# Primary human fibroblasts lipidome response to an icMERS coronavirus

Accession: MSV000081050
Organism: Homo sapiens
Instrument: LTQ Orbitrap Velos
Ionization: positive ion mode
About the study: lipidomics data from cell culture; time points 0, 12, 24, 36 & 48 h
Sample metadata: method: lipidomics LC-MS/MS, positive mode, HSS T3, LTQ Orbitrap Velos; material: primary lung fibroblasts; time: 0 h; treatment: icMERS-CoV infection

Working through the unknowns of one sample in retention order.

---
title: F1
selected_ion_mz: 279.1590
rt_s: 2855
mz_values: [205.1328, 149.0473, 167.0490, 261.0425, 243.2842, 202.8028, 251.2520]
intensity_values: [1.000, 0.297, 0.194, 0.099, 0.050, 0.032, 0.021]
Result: The ion is C16H23O4+. A better scan would help confirm this. Much of the strong signal is not assigned to this ion.

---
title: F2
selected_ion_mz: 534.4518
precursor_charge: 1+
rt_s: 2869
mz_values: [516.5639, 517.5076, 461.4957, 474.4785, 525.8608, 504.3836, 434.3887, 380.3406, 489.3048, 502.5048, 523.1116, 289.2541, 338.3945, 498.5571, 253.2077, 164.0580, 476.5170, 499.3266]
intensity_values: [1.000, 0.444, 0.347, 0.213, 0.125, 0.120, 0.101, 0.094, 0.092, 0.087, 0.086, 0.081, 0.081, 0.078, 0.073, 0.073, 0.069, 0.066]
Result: Ion formula probably C33H60NO4+. A better scan would help confirm this. Much of the strong signal is not assigned to this ion.

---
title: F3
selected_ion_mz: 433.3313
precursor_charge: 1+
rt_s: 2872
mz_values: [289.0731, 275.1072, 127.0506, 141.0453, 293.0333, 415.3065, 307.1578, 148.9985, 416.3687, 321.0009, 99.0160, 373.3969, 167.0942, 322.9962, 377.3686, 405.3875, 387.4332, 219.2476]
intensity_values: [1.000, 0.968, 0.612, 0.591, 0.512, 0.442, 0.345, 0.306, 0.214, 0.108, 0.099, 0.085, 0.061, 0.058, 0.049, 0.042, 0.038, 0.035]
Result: Ion formula probably C27H45O4+. A better scan would help confirm this. Much of the strong signal is not assigned to this ion.

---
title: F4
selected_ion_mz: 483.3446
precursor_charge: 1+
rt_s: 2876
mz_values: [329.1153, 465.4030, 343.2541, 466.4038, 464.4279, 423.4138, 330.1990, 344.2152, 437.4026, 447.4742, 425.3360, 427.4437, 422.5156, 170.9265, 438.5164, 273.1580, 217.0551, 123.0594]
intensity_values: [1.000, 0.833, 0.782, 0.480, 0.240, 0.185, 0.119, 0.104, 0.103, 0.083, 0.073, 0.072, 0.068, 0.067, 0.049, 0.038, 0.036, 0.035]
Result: The ion is C29H48NaO4+. This ion alone may not settle the call.

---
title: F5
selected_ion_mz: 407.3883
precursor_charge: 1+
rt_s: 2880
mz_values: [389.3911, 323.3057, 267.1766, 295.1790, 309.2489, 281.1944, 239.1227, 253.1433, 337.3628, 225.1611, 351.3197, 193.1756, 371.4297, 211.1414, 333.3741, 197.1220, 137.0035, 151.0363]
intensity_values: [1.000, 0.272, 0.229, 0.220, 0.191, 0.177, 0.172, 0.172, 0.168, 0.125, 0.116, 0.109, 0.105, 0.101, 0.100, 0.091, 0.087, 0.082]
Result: The ion is C27H51O2+. A better scan would help confirm this. Much of the strong signal is not assigned to this ion.

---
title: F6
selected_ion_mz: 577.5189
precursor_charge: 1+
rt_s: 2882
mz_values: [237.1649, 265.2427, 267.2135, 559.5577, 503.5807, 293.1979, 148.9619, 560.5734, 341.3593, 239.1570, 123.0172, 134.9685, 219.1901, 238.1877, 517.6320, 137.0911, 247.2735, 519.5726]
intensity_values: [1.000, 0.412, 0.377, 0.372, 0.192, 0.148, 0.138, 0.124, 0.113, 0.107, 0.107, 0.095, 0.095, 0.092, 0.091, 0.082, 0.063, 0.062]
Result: The ion is C37H69O4+. A better scan would help confirm this. Much of the strong signal is not assigned to this ion.

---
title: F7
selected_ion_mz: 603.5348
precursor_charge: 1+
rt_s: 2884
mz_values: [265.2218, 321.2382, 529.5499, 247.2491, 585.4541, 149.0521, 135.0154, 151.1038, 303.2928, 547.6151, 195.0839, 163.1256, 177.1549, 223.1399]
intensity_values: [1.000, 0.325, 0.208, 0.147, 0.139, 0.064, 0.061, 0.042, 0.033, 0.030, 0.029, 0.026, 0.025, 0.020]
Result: Ion formula probably C39H71O4+. Much of the strong signal is not assigned to this ion.

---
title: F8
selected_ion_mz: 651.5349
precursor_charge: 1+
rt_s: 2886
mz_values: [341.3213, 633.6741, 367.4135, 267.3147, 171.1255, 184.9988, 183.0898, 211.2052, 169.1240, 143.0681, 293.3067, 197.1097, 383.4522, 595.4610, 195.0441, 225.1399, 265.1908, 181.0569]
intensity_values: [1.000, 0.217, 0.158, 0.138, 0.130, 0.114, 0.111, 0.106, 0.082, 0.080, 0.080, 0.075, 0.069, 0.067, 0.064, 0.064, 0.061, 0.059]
ion: ["C25H41+", null, null, null, null, null, null, "C14H27O+", null, null, null, null, null, null, "C13H7O2+", null, null, null]
Result: C43H71O4+; most likely C43H72O5 as [M+H-H2O]+. No structure assigned. Likely class: Glycerolipids. A better scan would help confirm this. Confidence 0.88.

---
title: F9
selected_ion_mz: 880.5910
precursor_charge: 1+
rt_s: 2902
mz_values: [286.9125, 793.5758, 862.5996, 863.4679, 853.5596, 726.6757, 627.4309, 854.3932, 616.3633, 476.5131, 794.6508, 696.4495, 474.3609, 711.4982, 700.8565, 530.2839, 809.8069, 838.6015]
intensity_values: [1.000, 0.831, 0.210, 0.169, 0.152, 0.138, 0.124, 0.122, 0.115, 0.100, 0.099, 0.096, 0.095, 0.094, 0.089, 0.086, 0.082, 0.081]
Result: Ion formula probably C45H87NO13P+. This ion alone may not settle the call. Much of the strong signal is not assigned to this ion.

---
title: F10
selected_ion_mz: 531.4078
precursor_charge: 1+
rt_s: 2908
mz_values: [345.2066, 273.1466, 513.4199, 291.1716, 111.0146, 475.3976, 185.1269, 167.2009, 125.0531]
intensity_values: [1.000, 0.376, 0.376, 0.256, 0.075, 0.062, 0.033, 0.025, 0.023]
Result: Ion formula probably C30H59O5S+. A better scan would help confirm this.

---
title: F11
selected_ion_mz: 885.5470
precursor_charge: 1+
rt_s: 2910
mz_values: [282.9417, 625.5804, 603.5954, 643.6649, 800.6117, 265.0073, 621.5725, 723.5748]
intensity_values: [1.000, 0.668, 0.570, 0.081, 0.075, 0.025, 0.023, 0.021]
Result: Ion formula probably C45H83NaO13P+.

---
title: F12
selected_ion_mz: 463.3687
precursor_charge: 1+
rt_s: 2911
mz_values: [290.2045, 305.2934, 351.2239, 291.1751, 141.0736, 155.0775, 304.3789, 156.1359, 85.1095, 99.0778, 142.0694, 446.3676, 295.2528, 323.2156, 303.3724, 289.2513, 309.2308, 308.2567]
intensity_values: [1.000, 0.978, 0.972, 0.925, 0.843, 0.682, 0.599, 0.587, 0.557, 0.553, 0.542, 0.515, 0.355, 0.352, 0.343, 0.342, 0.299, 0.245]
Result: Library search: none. No formula scored well.

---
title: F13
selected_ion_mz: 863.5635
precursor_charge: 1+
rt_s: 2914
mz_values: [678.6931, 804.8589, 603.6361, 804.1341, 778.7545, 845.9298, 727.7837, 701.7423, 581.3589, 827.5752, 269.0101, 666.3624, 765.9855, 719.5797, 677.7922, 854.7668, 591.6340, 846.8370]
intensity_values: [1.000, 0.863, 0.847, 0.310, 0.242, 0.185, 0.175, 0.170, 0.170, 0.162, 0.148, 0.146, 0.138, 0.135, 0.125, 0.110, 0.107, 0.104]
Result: Ion formula probably C45H84O13P+. This ion alone may not settle the call. Much of the strong signal is not assigned to this ion.

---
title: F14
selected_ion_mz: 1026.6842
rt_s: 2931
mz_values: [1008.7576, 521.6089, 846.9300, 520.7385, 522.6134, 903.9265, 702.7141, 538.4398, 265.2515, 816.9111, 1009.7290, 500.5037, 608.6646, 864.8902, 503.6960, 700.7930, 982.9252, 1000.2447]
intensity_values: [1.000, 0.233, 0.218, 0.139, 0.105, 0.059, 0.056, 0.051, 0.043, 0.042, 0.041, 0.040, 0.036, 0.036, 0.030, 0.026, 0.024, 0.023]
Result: Ion formula probably C52H98NO18+. The selected precursor is its M+2 isotope peak.

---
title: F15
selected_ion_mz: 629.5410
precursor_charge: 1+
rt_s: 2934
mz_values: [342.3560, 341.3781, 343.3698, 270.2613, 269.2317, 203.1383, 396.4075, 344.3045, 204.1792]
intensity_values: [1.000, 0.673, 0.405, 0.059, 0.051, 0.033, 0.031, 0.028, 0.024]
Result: Ion formula probably C41H71O4+. The selected precursor is its M+2 isotope peak.

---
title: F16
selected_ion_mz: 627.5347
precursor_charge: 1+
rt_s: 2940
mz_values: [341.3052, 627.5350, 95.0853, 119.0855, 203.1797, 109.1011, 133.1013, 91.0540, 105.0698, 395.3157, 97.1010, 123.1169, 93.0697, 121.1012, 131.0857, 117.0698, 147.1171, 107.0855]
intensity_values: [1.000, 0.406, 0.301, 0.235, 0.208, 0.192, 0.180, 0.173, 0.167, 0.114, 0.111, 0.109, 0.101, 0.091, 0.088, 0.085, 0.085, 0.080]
ion: ["C21H41O3+", "precursor", "C7H11+", "C9H11+", "C15H23+", "C8H13+", "C10H13+", "C7H7+", "C8H9+", "C24H43O4+", "C7H13+", "C9H15+", "C7H9+", "C9H13+", "C10H11+", "C9H9+", "C11H15+", "C8H11+"]
Result: Ion formula probably C41H71O4+.

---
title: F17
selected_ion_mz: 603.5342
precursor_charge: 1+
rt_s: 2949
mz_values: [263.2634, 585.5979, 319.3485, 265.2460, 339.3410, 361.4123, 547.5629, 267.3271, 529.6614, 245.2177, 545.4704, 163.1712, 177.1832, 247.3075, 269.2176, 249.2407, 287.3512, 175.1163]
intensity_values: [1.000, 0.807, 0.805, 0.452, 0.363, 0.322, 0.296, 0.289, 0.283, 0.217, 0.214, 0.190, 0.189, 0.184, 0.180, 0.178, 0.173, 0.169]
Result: The ion is C39H71O4+. A better scan would help confirm this. Much of the strong signal is not assigned to this ion.

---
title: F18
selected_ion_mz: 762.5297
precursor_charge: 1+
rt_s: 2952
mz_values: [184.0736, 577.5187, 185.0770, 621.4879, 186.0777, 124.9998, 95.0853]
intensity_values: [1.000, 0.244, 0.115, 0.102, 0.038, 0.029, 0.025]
ion: ["C5H15NO4P+", "C37H69O4+", null, null, null, null, null]
Result: A weak lead: PS 34:1, C40H76NO10P, [M+H]+. Confidence 0.50.

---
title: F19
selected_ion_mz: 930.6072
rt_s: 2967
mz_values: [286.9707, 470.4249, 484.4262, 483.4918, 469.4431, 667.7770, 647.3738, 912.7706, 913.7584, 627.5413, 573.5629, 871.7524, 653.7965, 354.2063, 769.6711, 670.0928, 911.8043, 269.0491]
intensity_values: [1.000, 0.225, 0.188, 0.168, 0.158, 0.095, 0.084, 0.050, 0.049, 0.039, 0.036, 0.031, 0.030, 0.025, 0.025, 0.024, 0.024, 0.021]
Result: Ion formula probably C49H89NO13P+. Much of the strong signal is not assigned to this ion.

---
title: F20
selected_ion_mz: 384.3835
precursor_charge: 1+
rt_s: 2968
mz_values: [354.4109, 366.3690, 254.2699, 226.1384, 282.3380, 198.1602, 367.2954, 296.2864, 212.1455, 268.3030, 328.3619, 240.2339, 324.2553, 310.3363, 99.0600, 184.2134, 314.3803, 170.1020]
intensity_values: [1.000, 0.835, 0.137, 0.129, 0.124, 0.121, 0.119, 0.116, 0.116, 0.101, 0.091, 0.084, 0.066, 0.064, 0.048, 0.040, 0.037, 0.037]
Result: Ion formula probably C24H50NO2+. Much of the strong signal is not assigned to this ion.

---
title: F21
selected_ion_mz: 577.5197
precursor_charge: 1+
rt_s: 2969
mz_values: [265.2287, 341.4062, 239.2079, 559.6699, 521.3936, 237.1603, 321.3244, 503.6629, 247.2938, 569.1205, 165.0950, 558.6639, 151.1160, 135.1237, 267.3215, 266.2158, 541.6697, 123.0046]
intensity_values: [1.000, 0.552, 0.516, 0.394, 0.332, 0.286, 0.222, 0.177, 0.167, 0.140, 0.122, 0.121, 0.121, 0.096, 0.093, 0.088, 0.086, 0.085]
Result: The ion is C37H69O4+. A better scan would help confirm this. Much of the strong signal is not assigned to this ion.

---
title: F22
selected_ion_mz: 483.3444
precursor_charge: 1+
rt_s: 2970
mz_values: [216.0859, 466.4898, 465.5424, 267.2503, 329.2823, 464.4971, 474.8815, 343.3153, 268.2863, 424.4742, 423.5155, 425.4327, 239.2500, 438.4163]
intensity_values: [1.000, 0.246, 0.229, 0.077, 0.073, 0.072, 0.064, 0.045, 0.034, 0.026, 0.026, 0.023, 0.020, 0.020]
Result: Ion formula probably C29H48NaO4+. This ion alone may not settle the call. Much of the strong signal is not assigned to this ion.

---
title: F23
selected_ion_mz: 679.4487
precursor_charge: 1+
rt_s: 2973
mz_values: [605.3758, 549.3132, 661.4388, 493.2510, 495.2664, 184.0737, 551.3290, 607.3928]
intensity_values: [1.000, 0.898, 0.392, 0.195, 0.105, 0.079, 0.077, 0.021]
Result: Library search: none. Formula candidates: C42H64O5P+ 0.47; C32H63N4O11+ 0.13. Neutral losses: H2O to 661.4388.

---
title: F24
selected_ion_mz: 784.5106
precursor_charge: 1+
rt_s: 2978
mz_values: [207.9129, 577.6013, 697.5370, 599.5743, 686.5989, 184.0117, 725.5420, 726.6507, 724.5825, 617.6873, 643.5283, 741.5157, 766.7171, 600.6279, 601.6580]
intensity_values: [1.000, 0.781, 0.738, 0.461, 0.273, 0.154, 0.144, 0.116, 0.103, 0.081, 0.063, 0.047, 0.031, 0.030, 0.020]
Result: Ion formula probably C40H76NNaO10P+. This ion alone may not settle the call. Much of the strong signal is not assigned to this ion.

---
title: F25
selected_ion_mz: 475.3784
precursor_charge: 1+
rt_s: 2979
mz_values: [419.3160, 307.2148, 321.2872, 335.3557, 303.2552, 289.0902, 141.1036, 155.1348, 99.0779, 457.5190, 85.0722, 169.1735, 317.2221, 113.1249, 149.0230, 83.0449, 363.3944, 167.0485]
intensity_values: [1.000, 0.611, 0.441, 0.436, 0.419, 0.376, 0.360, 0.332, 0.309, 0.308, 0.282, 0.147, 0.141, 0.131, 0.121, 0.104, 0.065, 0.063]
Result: The ion is C30H51O4+. A better scan would help confirm this. Much of the strong signal is not assigned to this ion.
